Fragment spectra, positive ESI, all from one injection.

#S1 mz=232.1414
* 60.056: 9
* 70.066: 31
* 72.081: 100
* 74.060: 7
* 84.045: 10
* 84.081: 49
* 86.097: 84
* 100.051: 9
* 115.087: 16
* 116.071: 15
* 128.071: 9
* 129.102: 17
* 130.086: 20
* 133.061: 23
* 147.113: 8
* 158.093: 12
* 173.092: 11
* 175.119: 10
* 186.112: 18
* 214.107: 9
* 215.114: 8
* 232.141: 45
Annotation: C8H18N5O3+; most likely C8H17N5O3 as [M+H]+. No structure assigned. Confidence 0.88. Elutes at 18 s.
Peak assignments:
70.066 C4H8N+
72.081 C4H10N+
74.060 C3H8NO+
84.045 C4H6NO+
84.081 C5H10N+
86.097 C5H12N+
100.051 C3H6N3O+
115.087 C5H11N2O+
116.071 C5H10NO2+
128.071 C6H10NO2+
130.086 C6H12NO2+
133.061 C4H9N2O3+ (C4H9N3 lost)
147.113 C6H15N2O2+ (C2H3N3O lost)
158.093 C6H12N3O2+ (C2H6N2O lost)
173.092 C7H13N2O3+ (CH5N3 lost)
175.119 C6H15N4O2+ (C2H3NO lost)
215.114 C8H15N4O3+ (NH3 lost)
232.141 C8H18N5O3+ precursor
Ranked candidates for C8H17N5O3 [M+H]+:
0.33 Gly-Arg, N=C(N)NCCCC(NC(=O)CN)C(=O)O
0.07 Arginylglycine, N=C(N)NCCCC(N)C(=O)NCC(=O)O
0.60 not listed

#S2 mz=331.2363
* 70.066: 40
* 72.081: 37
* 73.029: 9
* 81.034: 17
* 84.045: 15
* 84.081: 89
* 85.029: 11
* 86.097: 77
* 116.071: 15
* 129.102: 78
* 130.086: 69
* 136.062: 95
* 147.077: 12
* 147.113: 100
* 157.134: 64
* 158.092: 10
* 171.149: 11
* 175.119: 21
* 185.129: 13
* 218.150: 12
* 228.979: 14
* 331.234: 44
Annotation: [M+H]+ of C15H30N4O4; a weak lead is alanylisoleucyllysine, CCC(C)C(NC(=O)C(C)N)C(=O)NC(CCCCN)C(=O)O or something close to it. Confidence 0.51. Elutes at 19 s.
Peak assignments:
70.066 C4H8N+
72.081 C4H10N+
73.029 C3H5O2+
81.034 C5H5O+
84.045 C4H6NO+
84.081 C5H10N+
85.029 C4H5O2+
86.097 C5H12N+
116.071 C5H10NO2+
130.086 C6H12NO2+
147.077 C5H11N2O3+
147.113 C6H15N2O2+
157.134 C8H17N2O+
158.092 C6H12N3O2+
171.149 C9H19N2O+
175.119 C6H15N4O2+
185.129 C9H17N2O2+
218.150 C9H20N3O3+
331.234 C15H31N4O4+ precursor
Ranked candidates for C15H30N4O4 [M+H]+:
0.08 alanylisoleucyllysine, CCC(C)C(NC(=O)C(C)N)C(=O)NC(CCCCN)C(=O)O
0.06 alanylleucyllysine, CC(C)CC(NC(=O)C(C)N)C(=O)NC(CCCCN)C(=O)O
0.86 not listed

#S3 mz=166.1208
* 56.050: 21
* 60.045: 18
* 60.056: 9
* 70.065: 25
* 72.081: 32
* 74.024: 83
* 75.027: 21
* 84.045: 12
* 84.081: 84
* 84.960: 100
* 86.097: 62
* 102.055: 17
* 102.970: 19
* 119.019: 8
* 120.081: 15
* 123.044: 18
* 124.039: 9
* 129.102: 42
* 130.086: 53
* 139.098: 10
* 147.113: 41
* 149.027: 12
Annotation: Small ions: 139.098 C6H11N4+, 86.097 C5H12N+, 84.081 C5H10N+, 84.045 C4H6NO+, 72.081 C4H10N+, 70.065 C4H8N+, 60.045 C2H6NO+, 56.050 C3H6N+. No formula scored well. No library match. Elutes at 19 s.

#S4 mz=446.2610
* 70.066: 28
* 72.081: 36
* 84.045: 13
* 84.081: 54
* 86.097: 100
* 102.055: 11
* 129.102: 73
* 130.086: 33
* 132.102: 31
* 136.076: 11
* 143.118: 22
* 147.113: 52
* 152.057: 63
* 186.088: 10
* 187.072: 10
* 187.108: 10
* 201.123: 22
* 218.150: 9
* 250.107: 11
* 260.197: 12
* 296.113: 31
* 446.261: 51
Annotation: C19H36N5O7+; most likely C19H35N5O7 as [M+H]+. No structure assigned. Confidence 0.87. Elutes at 23 s.
Peak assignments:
70.066 C4H8N+
72.081 C4H10N+
84.045 C4H6NO+
84.081 C5H10N+
86.097 C5H12N+
102.055 C4H8NO2+
130.086 C6H12NO2+
132.102 C6H14NO2+
136.076 C8H10NO+
143.118 C7H15N2O+
147.113 C6H15N2O2+
152.057 C5H6N5O+
186.088 C7H12N3O3+
187.072 C7H11N2O4+
187.108 C8H15N2O3+
201.123 C9H17N2O3+
218.150 C9H20N3O3+
260.197 C12H26N3O3+
446.261 C19H36N5O7+ precursor

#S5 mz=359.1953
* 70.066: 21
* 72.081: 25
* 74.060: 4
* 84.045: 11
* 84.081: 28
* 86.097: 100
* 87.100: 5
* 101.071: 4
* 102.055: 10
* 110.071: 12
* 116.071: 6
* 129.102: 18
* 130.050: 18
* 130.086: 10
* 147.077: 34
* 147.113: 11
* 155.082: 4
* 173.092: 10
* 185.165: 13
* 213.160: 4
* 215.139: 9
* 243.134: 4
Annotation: Small ions: 173.092 C7H13N2O3+, 147.113 C6H15N2O2+, 147.077 C5H11N2O3+, 130.050 C5H8NO3+, 116.071 C5H10NO2+, 102.055 C4H8NO2+, 86.097 C5H12N+, 84.081 C5H10N+, 84.045 C4H6NO+, 72.081 C4H10N+, 70.066 C4H8N+. Tentative formulas, best first: C20H27N2O4+ 0.17. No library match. Elutes at 29 s.

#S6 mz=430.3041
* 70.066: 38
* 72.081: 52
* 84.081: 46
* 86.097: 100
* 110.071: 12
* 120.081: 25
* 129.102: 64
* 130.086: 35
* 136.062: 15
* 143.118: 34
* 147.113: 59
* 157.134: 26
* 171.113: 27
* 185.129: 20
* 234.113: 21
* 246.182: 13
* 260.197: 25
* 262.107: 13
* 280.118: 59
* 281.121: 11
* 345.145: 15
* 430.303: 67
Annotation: [M+H]+ of C20H39N5O5; a weak lead is CCC(C)C(N)C(=O)NC(C(=O)NC(C)C(=O)NC(CCCCN)C(=O)O)C(C)C or something close to it. Confidence 0.52. Elutes at 33 s.
Peak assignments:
70.066 C4H8N+
72.081 C4H10N+
84.081 C5H10N+
86.097 C5H12N+
110.071 C5H8N3+
130.086 C6H12NO2+
136.062 C5H6N5+
143.118 C7H15N2O+
147.113 C6H15N2O2+
157.134 C8H17N2O+
171.113 C8H15N2O2+
185.129 C9H17N2O2+
234.113 C13H16NO3+
246.182 C11H24N3O3+
260.197 C12H26N3O3+
430.303 C20H40N5O5+ precursor

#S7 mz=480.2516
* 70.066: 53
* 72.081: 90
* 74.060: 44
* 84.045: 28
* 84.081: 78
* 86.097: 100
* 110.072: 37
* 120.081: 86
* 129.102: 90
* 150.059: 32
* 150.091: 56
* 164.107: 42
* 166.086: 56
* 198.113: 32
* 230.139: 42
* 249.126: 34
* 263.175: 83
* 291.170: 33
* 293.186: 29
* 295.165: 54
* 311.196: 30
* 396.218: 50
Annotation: Small ions: 86.097 C5H12N+, 84.081 C5H10N+, 84.045 C4H6NO+, 74.060 C3H8NO+, 72.081 C4H10N+, 70.066 C4H8N+. Tentative formulas, best first: C24H38N3O5S+ 0.09. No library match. Elutes at 34 s.

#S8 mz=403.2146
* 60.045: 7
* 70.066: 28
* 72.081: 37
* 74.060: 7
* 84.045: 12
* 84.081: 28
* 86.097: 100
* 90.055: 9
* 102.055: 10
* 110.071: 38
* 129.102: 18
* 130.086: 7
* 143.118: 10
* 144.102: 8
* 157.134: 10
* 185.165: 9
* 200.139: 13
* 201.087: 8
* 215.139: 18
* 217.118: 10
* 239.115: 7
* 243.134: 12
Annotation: Small ions: 157.134 C8H17N2O+, 143.118 C7H15N2O+, 130.086 C6H12NO2+, 102.055 C4H8NO2+, 90.055 C3H8NO2+, 86.097 C5H12N+, 84.081 C5H10N+, 84.045 C4H6NO+, 74.060 C3H8NO+, 72.081 C4H10N+, 70.066 C4H8N+, 60.045 C2H6NO+. No formula scored well. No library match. Elutes at 37 s.

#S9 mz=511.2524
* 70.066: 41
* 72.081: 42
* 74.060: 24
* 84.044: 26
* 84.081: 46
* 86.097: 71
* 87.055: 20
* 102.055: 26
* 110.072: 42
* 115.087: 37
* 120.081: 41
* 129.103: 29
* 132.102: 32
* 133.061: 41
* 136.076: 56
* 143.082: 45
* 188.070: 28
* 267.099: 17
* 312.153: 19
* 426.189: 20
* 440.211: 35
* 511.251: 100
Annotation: Small ions: 143.082 C6H11N2O2+, 132.102 C6H14NO2+, 115.087 C5H11N2O+, 102.055 C4H8NO2+, 87.055 C3H7N2O+, 86.097 C5H12N+, 84.081 C5H10N+, 84.044 C4H6NO+, 74.060 C3H8NO+, 72.081 C4H10N+, 70.066 C4H8N+. Tentative formulas, best first: C21H39N2O12+ 0.15. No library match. Elutes at 63 s.

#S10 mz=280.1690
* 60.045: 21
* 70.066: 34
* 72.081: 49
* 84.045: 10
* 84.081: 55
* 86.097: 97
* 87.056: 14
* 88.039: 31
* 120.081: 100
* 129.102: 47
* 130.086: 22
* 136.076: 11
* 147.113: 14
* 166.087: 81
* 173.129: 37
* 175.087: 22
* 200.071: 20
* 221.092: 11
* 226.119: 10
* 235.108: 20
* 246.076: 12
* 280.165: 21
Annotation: Ion formula probably C11H26N3O3S+. This ion alone may not settle the call. Confidence 0.66. Elutes at 64 s.
Peak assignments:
60.045 C2H6NO+
70.066 C4H8N+
72.081 C4H10N+
84.045 C4H6NO+
84.081 C5H10N+
86.097 C5H12N+
87.056 C3H7N2O+
88.039 C3H6NO2+
130.086 C6H12NO2+
136.076 C8H10NO+
147.113 C6H15N2O2+
173.129 C8H17N2O2+

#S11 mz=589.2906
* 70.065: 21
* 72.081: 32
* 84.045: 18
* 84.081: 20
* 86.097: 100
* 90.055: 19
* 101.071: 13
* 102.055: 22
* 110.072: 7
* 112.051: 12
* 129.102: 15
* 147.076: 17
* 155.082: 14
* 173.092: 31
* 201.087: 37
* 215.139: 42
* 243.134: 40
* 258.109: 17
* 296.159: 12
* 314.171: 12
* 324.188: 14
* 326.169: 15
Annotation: Small ions: 173.092 C7H13N2O3+, 147.076 C5H11N2O3+, 112.051 C4H6N3O+, 102.055 C4H8NO2+, 101.071 C4H9N2O+, 90.055 C3H8NO2+, 86.097 C5H12N+, 84.081 C5H10N+, 84.045 C4H6NO+, 72.081 C4H10N+, 70.065 C4H8N+. Tentative formulas, best first: C34H41N2O7+ 0.08. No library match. Elutes at 65 s.

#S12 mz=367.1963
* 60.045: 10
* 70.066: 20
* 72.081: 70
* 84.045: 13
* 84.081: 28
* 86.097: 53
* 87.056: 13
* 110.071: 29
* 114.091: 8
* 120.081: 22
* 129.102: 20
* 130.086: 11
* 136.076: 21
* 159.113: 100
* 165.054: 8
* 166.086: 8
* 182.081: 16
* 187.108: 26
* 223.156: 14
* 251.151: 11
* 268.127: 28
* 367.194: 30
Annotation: Small ions: 159.113 C7H15N2O2+, 136.076 C8H10NO+, 130.086 C6H12NO2+, 87.056 C3H7N2O+, 86.097 C5H12N+, 84.081 C5H10N+, 84.045 C4H6NO+, 72.081 C4H10N+, 70.066 C4H8N+, 60.045 C2H6NO+. No formula scored well. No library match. Elutes at 69 s.

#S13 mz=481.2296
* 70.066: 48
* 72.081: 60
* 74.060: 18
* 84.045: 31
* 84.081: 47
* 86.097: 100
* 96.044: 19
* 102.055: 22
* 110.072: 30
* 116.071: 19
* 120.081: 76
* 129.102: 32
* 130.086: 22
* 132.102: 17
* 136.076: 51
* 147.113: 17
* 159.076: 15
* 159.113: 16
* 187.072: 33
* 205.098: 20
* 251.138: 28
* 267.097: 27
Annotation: Ion formula probably C22H33N4O8+. The call may need more than this one scan. Confidence 0.59. Elutes at 69 s.
Peak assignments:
70.066 C4H8N+
72.081 C4H10N+
74.060 C3H8NO+
84.045 C4H6NO+
84.081 C5H10N+
86.097 C5H12N+
96.044 C5H6NO+
102.055 C4H8NO2+
110.072 C5H8N3+
116.071 C5H10NO2+
130.086 C6H12NO2+
132.102 C6H14NO2+
136.076 C8H10NO+
147.113 C6H15N2O2+
159.076 C6H11N2O3+
159.113 C7H15N2O2+
187.072 C7H11N2O4+
205.098 C11H13N2O2+
267.097 C12H15N2O5+

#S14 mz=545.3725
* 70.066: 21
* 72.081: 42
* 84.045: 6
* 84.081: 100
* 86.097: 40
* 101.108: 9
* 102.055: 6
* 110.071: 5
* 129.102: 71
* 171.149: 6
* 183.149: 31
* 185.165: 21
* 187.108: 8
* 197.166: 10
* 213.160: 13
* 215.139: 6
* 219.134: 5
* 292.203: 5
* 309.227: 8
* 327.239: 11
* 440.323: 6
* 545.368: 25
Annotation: Small ions: 110.071 C5H8N3+, 102.055 C4H8NO2+, 101.108 C5H13N2+, 86.097 C5H12N+, 84.081 C5H10N+, 84.045 C4H6NO+, 72.081 C4H10N+, 70.066 C4H8N+. No formula scored well. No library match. Elutes at 75 s.

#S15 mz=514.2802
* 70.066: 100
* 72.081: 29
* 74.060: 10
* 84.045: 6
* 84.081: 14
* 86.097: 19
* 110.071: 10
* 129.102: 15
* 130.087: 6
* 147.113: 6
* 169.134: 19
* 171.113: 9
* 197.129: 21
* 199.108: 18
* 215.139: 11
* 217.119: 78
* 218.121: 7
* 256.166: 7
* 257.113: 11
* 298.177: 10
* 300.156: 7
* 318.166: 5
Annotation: Small ions: 147.113 C6H15N2O2+, 130.087 C6H12NO2+, 86.097 C5H12N+, 84.081 C5H10N+, 84.045 C4H6NO+, 74.060 C3H8NO+, 72.081 C4H10N+, 70.066 C4H8N+. No formula scored well. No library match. Elutes at 85 s.

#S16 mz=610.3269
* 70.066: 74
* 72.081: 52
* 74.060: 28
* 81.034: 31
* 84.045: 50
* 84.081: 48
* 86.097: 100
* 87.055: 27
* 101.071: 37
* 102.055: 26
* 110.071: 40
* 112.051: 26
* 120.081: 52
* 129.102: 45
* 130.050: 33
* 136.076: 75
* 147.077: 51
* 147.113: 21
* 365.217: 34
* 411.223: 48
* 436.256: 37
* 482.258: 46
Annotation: Small ions: 147.113 C6H15N2O2+, 147.077 C5H11N2O3+, 136.076 C8H10NO+, 130.050 C5H8NO3+, 110.071 C5H8N3+, 102.055 C4H8NO2+, 101.071 C4H9N2O+, 87.055 C3H7N2O+, 86.097 C5H12N+, 84.081 C5H10N+, 84.045 C4H6NO+, 81.034 C5H5O+, 74.060 C3H8NO+, 72.081 C4H10N+, 70.066 C4H8N+. No formula scored well. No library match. Elutes at 94 s.

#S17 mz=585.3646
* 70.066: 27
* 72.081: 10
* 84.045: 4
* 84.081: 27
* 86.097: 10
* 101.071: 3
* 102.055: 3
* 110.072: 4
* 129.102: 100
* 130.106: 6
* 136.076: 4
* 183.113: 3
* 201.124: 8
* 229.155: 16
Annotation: Small ions: 86.097 C5H12N+, 84.081 C5H10N+, 72.081 C4H10N+, 70.066 C4H8N+. Tentative formulas, best first: C30H54N2O7P+ 0.20; C32H49N4O6+ 0.16. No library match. Elutes at 101 s.

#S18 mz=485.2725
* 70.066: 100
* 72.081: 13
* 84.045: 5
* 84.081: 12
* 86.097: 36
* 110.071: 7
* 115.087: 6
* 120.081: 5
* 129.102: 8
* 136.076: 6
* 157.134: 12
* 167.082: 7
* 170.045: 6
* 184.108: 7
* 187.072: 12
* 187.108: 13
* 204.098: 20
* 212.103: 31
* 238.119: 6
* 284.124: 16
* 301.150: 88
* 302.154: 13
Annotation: Ion formula probably C21H37N6O7+. This ion alone may not settle the call. Confidence 0.73. Elutes at 101 s.
Peak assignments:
70.066 C4H8N+
72.081 C4H10N+
84.045 C4H6NO+
84.081 C5H10N+
86.097 C5H12N+
110.071 C5H8N3+
115.087 C5H11N2O+
136.076 C8H10NO+
157.134 C8H17N2O+
167.082 C8H11N2O2+
170.045 C7H8NO4+
184.108 C8H14N3O2+
187.072 C7H11N2O4+
187.108 C8H15N2O3+
204.098 C7H14N3O4+
212.103 C9H14N3O3+
238.119 C11H16N3O3+
284.124 C12H18N3O5+
301.150 C12H21N4O5+

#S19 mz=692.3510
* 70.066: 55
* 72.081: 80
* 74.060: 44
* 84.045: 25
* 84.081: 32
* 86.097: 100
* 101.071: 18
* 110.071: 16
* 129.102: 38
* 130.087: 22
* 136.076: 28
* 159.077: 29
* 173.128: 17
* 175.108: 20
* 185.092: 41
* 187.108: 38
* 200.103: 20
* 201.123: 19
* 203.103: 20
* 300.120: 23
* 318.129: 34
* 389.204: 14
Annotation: Small ions: 159.077 C6H11N2O3+, 136.076 C8H10NO+, 130.087 C6H12NO2+, 110.071 C5H8N3+, 101.071 C4H9N2O+, 86.097 C5H12N+, 84.081 C5H10N+, 84.045 C4H6NO+, 74.060 C3H8NO+, 72.081 C4H10N+, 70.066 C4H8N+. No formula scored well. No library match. Elutes at 110 s.

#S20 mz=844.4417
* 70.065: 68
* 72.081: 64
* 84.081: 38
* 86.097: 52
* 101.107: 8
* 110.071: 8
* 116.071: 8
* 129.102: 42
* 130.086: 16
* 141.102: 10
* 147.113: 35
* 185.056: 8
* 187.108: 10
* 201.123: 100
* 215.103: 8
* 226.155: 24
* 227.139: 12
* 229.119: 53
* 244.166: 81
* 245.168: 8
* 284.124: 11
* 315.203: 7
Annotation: Small ions: 147.113 C6H15N2O2+, 130.086 C6H12NO2+, 116.071 C5H10NO2+, 110.071 C5H8N3+, 101.107 C5H13N2+, 86.097 C5H12N+, 84.081 C5H10N+, 72.081 C4H10N+, 70.065 C4H8N+. No formula scored well. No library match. Elutes at 112 s.

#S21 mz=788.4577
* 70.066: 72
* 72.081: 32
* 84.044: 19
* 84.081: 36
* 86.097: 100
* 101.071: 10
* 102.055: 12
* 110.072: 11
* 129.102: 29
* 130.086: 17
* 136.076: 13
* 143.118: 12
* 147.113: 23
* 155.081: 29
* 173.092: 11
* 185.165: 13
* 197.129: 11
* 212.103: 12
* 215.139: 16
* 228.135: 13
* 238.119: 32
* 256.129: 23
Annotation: Small ions: 173.092 C7H13N2O3+, 147.113 C6H15N2O2+, 143.118 C7H15N2O+, 102.055 C4H8NO2+, 101.071 C4H9N2O+, 86.097 C5H12N+, 84.081 C5H10N+, 84.044 C4H6NO+, 72.081 C4H10N+, 70.066 C4H8N+. No formula scored well. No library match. Elutes at 117 s.

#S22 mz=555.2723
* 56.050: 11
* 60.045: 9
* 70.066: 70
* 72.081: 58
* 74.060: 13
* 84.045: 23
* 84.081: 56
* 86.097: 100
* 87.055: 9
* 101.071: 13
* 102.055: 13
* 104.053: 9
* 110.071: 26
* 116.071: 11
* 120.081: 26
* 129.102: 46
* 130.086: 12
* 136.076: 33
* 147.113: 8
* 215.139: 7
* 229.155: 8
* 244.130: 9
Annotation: Small ions: 147.113 C6H15N2O2+, 136.076 C8H10NO+, 116.071 C5H10NO2+, 102.055 C4H8NO2+, 101.071 C4H9N2O+, 87.055 C3H7N2O+, 86.097 C5H12N+, 84.081 C5H10N+, 84.045 C4H6NO+, 74.060 C3H8NO+, 72.081 C4H10N+, 70.066 C4H8N+, 60.045 C2H6NO+, 56.050 C3H6N+. No formula scored well. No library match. Elutes at 125 s.

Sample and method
Organism or sample type: Mus musculus
MS platform: Q Exactive
Method: C18 UHPLC, Q Exactive, positive mode
Material: feces
Strain: C57BL/6N
Title: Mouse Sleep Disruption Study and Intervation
